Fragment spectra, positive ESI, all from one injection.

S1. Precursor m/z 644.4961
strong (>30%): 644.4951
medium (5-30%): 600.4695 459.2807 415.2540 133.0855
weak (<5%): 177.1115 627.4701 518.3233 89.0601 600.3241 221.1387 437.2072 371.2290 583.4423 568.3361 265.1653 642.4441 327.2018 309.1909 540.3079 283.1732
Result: Likely formula C32H66O11 ([M+NH4]+, ion C32H70NO11+). Confidence 0.80. tR 1.5 min.
Chance of each structure for C32H66O11 [M+NH4]+: CCCCCCCCCCCCOCCOCCOCCOCCOCCOCCOCCOCCOCCOCCO 49% | other 51%
Peak formulas, by exact mass: 89.0601 C4H9O2+ | 133.0855 C6H13O3+ | 177.1115 C8H17O4+ | 221.1387 C10H21O5+ | 371.2290 C16H35O9+ | 415.2540 C18H39O10+ | 459.2807 C20H43O11+ loss of C12H27N | 583.4423 C30H63O10+ loss of C2H7NO | 627.4701 C32H67O11+ loss of NH3 | 644.4951 C32H70NO11+ (precursor)

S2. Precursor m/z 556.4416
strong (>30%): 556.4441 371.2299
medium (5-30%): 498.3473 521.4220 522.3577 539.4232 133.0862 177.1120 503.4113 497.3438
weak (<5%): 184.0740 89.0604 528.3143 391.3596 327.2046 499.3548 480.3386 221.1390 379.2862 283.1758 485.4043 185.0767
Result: The ion is C28H62NO9+. A better scan would help confirm this. tR 1.5 min.

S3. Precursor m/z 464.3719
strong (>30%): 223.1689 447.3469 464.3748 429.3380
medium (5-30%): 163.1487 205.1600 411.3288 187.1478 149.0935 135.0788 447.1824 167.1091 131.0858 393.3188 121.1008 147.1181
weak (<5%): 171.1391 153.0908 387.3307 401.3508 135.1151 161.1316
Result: Likely formula C28H46O4 ([M+NH4]+, ion C28H50NO4+). Confidence 0.76. tR 1.6 min.
Peak formulas, by exact mass: 121.1008 C9H13+ | 131.0858 C10H11+ | 153.0908 C9H13O2+ | 163.1487 C12H19+ | 187.1478 C14H19+ | 223.1689 C14H23O2+ | 429.3380 C28H45O3+ loss of H2O + NH3 | 447.3469 C28H47O4+ loss of NH3 | 464.3748 C28H50NO4+ (precursor)

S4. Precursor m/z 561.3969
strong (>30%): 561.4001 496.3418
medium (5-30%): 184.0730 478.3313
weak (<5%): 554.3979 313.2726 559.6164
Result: Best ion formula, uncertain: C28H58NaO9+. This ion alone may not settle the call. tR 1.6 min.

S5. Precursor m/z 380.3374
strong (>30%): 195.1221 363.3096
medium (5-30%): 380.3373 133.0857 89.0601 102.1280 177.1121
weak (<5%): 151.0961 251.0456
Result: [M+NH4]+ of C20H42O5; probably 3,6,9,12-Tetraoxatetracosan-1-ol, CCCCCCCCCCCCOCCOCCOCCOCCO or a near isomer. Class: Organooxygen compounds. Confidence 0.79. tR 1.7 min.
Chance of each structure for C20H42O5 [M+NH4]+: 3,6,9,12-Tetraoxatetracosan-1-ol, CCCCCCCCCCCCOCCOCCOCCOCCO 79% | 2-[2-[2-[2-(3-methylundecoxy)ethoxy]ethoxy]ethoxy]ethanol, CCCCCCCCC(C)CCOCCOCCOCCOCCO 4% | other 17%
Peak formulas, by exact mass: 151.0961 C6H15O4+ | 195.1221 C8H19O5+ loss of C12H27N | 363.3096 C20H43O5+ loss of NH3 | 380.3373 C20H46NO5+ (precursor)

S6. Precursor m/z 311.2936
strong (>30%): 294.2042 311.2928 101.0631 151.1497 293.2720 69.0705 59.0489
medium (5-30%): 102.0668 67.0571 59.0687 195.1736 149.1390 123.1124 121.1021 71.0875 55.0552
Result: By mass alone: 69.0705 C5H9+, 59.0489 C3H7O+, 55.0552 C4H7+. tR 1.8 min.

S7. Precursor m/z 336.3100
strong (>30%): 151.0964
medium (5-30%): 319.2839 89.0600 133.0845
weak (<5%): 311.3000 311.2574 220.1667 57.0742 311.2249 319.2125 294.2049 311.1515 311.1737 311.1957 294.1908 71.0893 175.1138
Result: [M+NH4]+ of C18H38O4; probably Triethylene Glycol Monododecyl Ether, CCCCCCCCCCCCOCCOCCOCCO or a near isomer. Confidence 0.78. tR 1.8 min.
Chance of each structure for C18H38O4 [M+NH4]+: Triethylene Glycol Monododecyl Ether, CCCCCCCCCCCCOCCOCCOCCO 78% | 2-[2-[2-(10-methylundecoxy)ethoxy]ethoxy]ethanol, CC(C)CCCCCCCCCOCCOCCOCCO 3% | other 19%
Peak formulas, by exact mass: 151.0964 C6H15O4+ loss of C12H27N | 319.2839 C18H39O4+ loss of NH3

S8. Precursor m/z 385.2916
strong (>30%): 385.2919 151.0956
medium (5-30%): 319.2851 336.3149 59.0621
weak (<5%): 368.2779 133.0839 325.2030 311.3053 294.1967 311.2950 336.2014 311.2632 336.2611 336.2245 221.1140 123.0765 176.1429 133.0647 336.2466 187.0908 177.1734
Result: [M+Na]+ of C20H42O5; a weak lead is 3,6,9,12-Tetraoxatetracosan-1-ol, CCCCCCCCCCCCOCCOCCOCCOCCO or something close to it. This ion alone may not settle the call. Confidence 0.57. tR 1.8 min.
Peak formulas, by exact mass: 151.0956 C6H15O4+ | 319.2851 C18H39O4+ loss of C2H3NaO | 385.2919 C20H42NaO5+ (precursor)

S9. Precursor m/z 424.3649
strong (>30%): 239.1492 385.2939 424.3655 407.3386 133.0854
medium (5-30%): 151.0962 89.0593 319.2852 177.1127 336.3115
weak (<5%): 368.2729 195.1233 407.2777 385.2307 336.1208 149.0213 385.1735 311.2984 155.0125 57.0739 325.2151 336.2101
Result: [M+NH4]+ of C22H46O6; probably Laureth-5, CCCCCCCCCCCCOCCOCCOCCOCCOCCO or a near isomer. Confidence 0.74. tR 1.8 min.
Chance of each structure for C22H46O6 [M+NH4]+: Laureth-5, CCCCCCCCCCCCOCCOCCOCCOCCOCCO 74% | CCCCCCCCCCC(C)OCCOCCOCCOCCOCCO 4% | other 22%
Peak formulas, by exact mass: 151.0962 C6H15O4+ | 239.1492 C10H23O6+ loss of C12H27N | 319.2852 C18H39O4+ loss of C4H11NO2 | 407.3386 C22H47O6+ loss of NH3 | 424.3655 C22H50NO6+ (precursor)

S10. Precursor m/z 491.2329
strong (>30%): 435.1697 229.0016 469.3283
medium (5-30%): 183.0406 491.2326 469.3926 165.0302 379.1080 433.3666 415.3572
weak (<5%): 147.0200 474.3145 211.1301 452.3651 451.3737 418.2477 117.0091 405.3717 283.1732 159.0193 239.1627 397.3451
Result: Best ion formula, uncertain: C23H41O7P2+. Confidence 0.59. tR 1.8 min.
Peak formulas, by exact mass: 147.0200 C5H8O3P+ | 165.0302 C5H10O4P+ | 229.0016 C5H11O6P2+ | 379.1080 C15H25O7P2+ loss of C8H16 | 435.1697 C19H33O7P2+ loss of C4H8 | 491.2326 C23H41O7P2+ (precursor)

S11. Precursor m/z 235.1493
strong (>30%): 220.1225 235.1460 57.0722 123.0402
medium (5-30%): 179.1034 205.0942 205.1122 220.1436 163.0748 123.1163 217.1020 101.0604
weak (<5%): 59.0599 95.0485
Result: Best ion formula, uncertain: C18H19+. A better scan would help confirm this. tR 1.9 min.

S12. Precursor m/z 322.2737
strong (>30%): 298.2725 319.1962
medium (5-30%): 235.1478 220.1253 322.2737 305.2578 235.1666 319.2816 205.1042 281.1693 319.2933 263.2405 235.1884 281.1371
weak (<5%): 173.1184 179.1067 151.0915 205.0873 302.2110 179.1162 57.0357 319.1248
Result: Best ion formula, uncertain: C20H36NO2+. Some main peaks are unassigned, so the spectrum may be mixed. tR 1.9 min.

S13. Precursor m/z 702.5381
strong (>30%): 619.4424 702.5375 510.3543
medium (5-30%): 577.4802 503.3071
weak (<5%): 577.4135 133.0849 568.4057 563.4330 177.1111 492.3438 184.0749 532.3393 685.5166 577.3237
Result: Best ion formula, uncertain: C35H76NO12+. The call may need more than this one scan. Some main peaks are unassigned, so the spectrum may be mixed. tR 1.9 min.

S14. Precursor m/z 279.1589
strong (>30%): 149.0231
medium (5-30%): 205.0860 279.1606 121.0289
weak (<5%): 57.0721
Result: [M+H]+ of C16H22O4; a weak lead is Dibutyl phthalate, CCCCOC(=O)c1ccccc1C(=O)OCCCC or something close to it. Class: Benzene and substituted derivatives. Confidence 0.52. tR 1.9 min.
Chance of each structure for C16H22O4 [M+H]+: Dibutyl phthalate, CCCCOC(=O)c1ccccc1C(=O)OCCCC 41% | Octyl hydrogen phthalate, CCCCCCCCOC(=O)c1ccccc1C(=O)O 11% | Butyl isobutyl phthalate, CCCCOC(=O)c1ccccc1C(=O)OCC(C)C 9% | other 39%
Peak formulas, by exact mass: 121.0289 C7H5O2+ loss of C9H18O2 | 149.0231 C8H5O3+ loss of C8H18O | 205.0860 C12H13O3+ loss of C4H10O | 279.1606 C16H23O4+ (precursor)

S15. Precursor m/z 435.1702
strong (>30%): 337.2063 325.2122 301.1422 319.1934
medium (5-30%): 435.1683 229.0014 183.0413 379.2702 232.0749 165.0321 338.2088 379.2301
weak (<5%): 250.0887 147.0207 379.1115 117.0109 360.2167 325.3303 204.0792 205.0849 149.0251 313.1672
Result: Best ion formula, uncertain: C19H33O7P2+. A better scan would help confirm this. Some main peaks are unassigned, so the spectrum may be mixed. tR 1.9 min.

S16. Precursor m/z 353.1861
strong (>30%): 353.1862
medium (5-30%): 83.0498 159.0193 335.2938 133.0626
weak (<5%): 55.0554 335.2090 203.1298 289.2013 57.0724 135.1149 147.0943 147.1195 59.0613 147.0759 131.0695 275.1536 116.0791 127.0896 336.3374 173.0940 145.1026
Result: Best ion formula, uncertain: C21H25N2O3+. tR 2.0 min.

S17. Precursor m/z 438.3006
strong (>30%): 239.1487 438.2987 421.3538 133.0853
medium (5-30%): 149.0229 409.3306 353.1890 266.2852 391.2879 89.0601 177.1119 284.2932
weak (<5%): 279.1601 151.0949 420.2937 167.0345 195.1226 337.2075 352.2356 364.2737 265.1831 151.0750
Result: Best ion formula, uncertain: C21H45NO6P+. tR 2.0 min.

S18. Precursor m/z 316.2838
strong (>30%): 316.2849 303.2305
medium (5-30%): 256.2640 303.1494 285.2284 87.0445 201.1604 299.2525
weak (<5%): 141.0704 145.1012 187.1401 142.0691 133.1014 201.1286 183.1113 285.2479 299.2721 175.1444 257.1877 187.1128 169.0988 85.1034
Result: Best ion formula, uncertain: C18H38NO3+. A better scan would help confirm this. tR 2.0 min.

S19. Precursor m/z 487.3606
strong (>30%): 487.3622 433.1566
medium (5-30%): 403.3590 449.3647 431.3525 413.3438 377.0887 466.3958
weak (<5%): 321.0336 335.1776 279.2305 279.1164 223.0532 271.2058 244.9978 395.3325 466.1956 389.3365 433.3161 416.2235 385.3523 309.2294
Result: The ion is C25H52NaO7+. This ion alone may not settle the call. tR 2.0 min.

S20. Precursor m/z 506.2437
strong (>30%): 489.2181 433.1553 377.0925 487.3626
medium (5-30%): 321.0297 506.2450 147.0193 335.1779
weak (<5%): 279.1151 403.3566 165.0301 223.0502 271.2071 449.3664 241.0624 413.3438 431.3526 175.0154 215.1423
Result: Likely formula C23H38O7P2 ([M+NH4]+, ion C23H42NO7P2+). Confidence 0.81. tR 2.0 min.
Chance of each structure for C23H38O7P2 [M+NH4]+: CC(C)(C)c1cc(C(C)(C)C)c(OP2OCC3(CO2)COP(=O)(O)OC3)c(C(C)(C)C)c1 (in silico) 18% | other 82%
Peak formulas, by exact mass: 147.0193 C5H8O3P+ | 321.0297 C11H15O7P2+ loss of C12H27N | 335.1779 C19H28O3P+ loss of C4H14NO4P | 377.0925 C15H23O7P2+ loss of C8H19N | 433.1553 C19H31O7P2+ loss of C4H11N | 489.2181 C23H39O7P2+ loss of NH3 | 506.2450 C23H42NO7P2+ (precursor)

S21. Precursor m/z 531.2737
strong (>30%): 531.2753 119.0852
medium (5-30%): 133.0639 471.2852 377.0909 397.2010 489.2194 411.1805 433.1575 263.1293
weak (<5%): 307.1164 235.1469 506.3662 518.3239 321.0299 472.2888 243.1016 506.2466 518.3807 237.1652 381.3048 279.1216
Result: Best ion formula, uncertain: C33H39O6+. This ion alone may not settle the call. Confidence 0.82. tR 2.0 min.
Peak formulas, by exact mass: 119.0852 C9H11+ | 133.0639 C9H9O+ | 235.1469 C18H19+ | 263.1293 C15H19O4+ | 307.1164 C16H19O6+ | 397.2010 C24H29O5+ loss of C9H10O | 411.1805 C24H27O6+ loss of C9H12 | 531.2753 C33H39O6+ (precursor)

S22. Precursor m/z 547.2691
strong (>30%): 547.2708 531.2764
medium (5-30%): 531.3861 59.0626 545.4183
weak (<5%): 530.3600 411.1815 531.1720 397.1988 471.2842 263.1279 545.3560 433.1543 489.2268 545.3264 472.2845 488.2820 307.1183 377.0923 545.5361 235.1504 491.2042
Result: Best ion formula, uncertain: C25H45N2O7P2+. This ion alone may not settle the call. tR 2.0 min.

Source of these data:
This injection: method: QTOF positive mode; run type: pooled QC
Title: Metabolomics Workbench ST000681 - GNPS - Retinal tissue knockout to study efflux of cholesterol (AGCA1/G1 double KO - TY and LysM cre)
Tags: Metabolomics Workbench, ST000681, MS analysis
